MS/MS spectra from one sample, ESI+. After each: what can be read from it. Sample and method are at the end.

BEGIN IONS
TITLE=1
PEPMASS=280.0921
278.1263 8
268.1765 6
261.0606 7
258.1362 8
256.0428 6
256.0205 7
237.0249 8
233.0067 7
222.0249 13
221.0167 100 C5H11NaO6P+ (loss of C3H9N)
211.9361 9
206.1038 7
206.0450 7
195.9461 6
194.9473 7
181.9766 8
174.9701 8
170.9127 13
167.9297 7
164.0585 7
163.9649 10
162.1238 9
161.0057 7
155.9821 8
155.0886 6
150.0719 7
148.0010 8
145.0091 7
136.0504 9
134.8913 7
132.0791 7
119.9575 8
116.0670 6
104.1062 36 C5H14NO+
98.9752 8
74.8806 8
END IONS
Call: [M+Na]+ of C8H20NO6P; a weak lead is Glycero-3-phosphocholine, C[N+](C)(C)CCOP(=O)([O-])OCC(O)CO or something close to it. Confidence 0.58. It comes off at 0.3 min.
Candidates for C8H20NO6P [M+Na]+, with the chance of each: Glycero-3-phosphocholine, C[N+](C)(C)CCOP(=O)([O-])OCC(O)CO (0.28) | none of these (0.72)

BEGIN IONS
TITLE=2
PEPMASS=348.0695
346.0471 5
339.1988 5
297.8402 5
278.0926 5
274.1373 5
267.0528 6
262.1096 5
256.8870 6
252.0992 5
247.9411 7
246.9528 5
244.8836 5
219.9342 5
206.0321 5
192.0759 6 C9H10N3O2+
178.0750 5
176.9930 5
172.0711 6 C6H10N3O3+
163.9736 5 C3H3NO5P+
163.0269 6 C4H8N2O3P+
160.0371 5
159.0341 5
149.0996 5
138.0484 7
137.0444 57
136.0615 100 C5H6N5+
133.0137 5
130.1046 5
129.0950 7
124.0527 6
123.0638 5 C4H11O4+
119.0298 8
113.0664 5
110.0353 5
98.9838 10 H4O4P+
45.9572 5
END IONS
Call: Likely adenosine 5'-monophosphate, Nc1ncnc2c1ncn2C1OC(COP(=O)(O)O)C(O)C1O or a close isomer (C10H14N5O7P, [M+H]+). Likely class: Purine nucleotides. Confidence 0.89. It comes off at 0.4 min.
Candidates for C10H14N5O7P [M+H]+, with the chance of each: 2'-Adenylic acid, Nc1ncnc2c1ncn2C1OC(CO)C(O)C1OP(=O)(O)O (0.24) | 3'-AMP, Nc1ncnc2c1ncn2C1OC(CO)C(OP(=O)(O)O)C1O (0.05) | adenosine 5'-monophosphate, Nc1ncnc2c1ncn2C1OC(COP(=O)(O)O)C(O)C1O (0.03) | none of these (0.68)

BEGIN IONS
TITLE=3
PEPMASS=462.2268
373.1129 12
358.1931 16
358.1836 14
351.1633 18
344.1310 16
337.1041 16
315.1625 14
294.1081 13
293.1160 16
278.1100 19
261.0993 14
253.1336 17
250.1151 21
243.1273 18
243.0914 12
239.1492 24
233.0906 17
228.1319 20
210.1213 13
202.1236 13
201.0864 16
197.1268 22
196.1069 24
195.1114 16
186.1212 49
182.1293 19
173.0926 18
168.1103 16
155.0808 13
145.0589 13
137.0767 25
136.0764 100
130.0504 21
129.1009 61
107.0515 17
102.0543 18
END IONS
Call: By mass alone: 136.0764 C8H10NO+, 102.0543 C4H8NO2+. Commonly read as 136.0764 (tyrosine immonium), though other structures fit. It comes off at 3.0 min.

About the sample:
Species: Homo sapiens
MS platform: maXis
Method: aqueous extract, maXis
Material: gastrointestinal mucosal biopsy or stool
Dataset: Human dataset
